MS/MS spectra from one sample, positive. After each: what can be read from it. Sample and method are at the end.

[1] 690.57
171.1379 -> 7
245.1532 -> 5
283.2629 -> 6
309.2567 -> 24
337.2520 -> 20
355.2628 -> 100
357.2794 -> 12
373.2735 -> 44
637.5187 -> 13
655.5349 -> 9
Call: Small ions: 171.1379 C10H19O2+. No formula scored well. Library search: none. Elutes at 9.2 min.

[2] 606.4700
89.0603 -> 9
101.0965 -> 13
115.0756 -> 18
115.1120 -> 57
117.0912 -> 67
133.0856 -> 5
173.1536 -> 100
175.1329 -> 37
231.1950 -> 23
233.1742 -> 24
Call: Small ions: 173.1536 C10H21O2+, 117.0912 C6H13O2+, 115.1120 C7H15O+, 115.0756 C6H11O2+, 101.0965 C6H13O+, 89.0603 C4H9O2+. No formula scored well. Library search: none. Elutes at 9.3 min.

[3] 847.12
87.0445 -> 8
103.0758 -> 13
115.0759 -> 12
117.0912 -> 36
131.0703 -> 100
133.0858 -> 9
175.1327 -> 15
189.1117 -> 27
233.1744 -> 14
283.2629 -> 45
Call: Small ions: 131.0703 C6H11O3+, 117.0912 C6H13O2+, 115.0759 C6H11O2+, 103.0758 C5H11O2+, 87.0445 C4H7O2+. No formula scored well. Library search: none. Elutes at 9.4 min.

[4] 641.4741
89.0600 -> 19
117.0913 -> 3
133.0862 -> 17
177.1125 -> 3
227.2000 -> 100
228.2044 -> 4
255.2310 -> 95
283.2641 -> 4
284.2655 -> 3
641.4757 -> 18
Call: Small ions: 89.0600 C4H9O2+. Often a marker: 89.0600 (polyethylene glycol unit); isomers are possible. No formula scored well. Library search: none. Elutes at 9.4 min.

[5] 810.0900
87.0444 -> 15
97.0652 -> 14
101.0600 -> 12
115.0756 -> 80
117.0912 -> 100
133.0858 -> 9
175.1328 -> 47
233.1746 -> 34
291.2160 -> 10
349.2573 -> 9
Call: Small ions: 117.0912 C6H13O2+, 115.0756 C6H11O2+, 101.0600 C5H9O2+, 97.0652 C6H9O+, 87.0444 C4H7O2+. No formula scored well. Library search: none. Elutes at 9.4 min.

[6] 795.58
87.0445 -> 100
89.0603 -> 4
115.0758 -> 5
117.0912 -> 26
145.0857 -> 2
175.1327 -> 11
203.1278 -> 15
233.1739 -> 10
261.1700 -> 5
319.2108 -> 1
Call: Small ions: 117.0912 C6H13O2+, 87.0445 C4H7O2+. No formula scored well. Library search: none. Elutes at 9.4 min.

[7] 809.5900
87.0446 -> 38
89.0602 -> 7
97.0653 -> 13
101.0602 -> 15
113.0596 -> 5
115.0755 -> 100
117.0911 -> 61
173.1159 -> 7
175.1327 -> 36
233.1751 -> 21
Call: Small ions: 117.0911 C6H13O2+, 115.0755 C6H11O2+, 113.0596 C6H9O2+, 101.0602 C5H9O2+, 97.0653 C6H9O+, 89.0602 C4H9O2+, 87.0446 C4H7O2+. No formula scored well. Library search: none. Elutes at 9.5 min.

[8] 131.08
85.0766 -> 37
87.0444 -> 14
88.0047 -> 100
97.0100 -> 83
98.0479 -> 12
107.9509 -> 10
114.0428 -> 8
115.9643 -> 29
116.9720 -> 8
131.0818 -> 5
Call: Small ions: 87.0444 C4H7O2+. No formula scored well. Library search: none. Elutes at 9.7 min.

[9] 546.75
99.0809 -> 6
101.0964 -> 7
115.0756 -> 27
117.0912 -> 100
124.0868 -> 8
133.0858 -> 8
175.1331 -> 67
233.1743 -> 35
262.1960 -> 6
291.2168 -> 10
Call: Small ions: 124.0868 C6H10N3+, 117.0912 C6H13O2+, 115.0756 C6H11O2+, 101.0964 C6H13O+, 99.0809 C6H11O+. No formula scored well. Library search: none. Elutes at 9.7 min.

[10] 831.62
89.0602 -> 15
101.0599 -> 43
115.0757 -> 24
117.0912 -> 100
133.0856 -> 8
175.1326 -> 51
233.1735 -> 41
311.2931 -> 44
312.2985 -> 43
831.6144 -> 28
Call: Tentative composition C42H88NO14+. The selected precursor is its M+1 isotope peak. Estimated probability 0.66. Elutes at 9.8 min.

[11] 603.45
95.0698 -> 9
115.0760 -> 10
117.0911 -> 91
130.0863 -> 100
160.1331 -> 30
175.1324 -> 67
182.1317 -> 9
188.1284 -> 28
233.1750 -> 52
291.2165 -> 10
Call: Small ions: 160.1331 C8H18NO2+, 130.0863 C6H12NO2+, 117.0911 C6H13O2+, 115.0760 C6H11O2+. No formula scored well. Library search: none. Elutes at 9.8 min.

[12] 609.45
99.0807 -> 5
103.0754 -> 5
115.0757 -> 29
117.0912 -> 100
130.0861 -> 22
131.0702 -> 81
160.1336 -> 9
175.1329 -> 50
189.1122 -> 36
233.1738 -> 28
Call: Small ions: 160.1336 C8H18NO2+, 131.0702 C6H11O3+, 130.0861 C6H12NO2+, 117.0912 C6H13O2+, 115.0757 C6H11O2+, 103.0754 C5H11O2+. No formula scored well. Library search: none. Elutes at 9.8 min.

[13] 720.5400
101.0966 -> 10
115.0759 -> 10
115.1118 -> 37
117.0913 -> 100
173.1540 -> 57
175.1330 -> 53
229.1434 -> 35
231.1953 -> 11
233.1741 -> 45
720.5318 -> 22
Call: Small ions: 173.1540 C10H21O2+, 117.0913 C6H13O2+, 115.1118 C7H15O+, 115.0759 C6H11O2+, 101.0966 C6H13O+. No formula scored well. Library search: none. Elutes at 9.8 min.

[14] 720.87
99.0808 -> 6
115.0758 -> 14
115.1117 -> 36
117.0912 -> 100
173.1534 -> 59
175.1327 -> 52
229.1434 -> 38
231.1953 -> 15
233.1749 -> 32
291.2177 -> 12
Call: Small ions: 117.0912 C6H13O2+, 115.1117 C7H15O+, 115.0758 C6H11O2+, 99.0808 C6H11O+. No formula scored well. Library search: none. Elutes at 9.9 min.

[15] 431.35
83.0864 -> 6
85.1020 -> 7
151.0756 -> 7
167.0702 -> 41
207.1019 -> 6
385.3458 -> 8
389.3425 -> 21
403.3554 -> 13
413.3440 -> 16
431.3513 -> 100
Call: No formula scored well. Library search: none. Elutes at 9.9 min.

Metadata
Organism or sample type: Homo sapiens
Acquired on: Q Exactive
Sample: method: Q Exactive; material: feces
Title: AMG SeedGrant
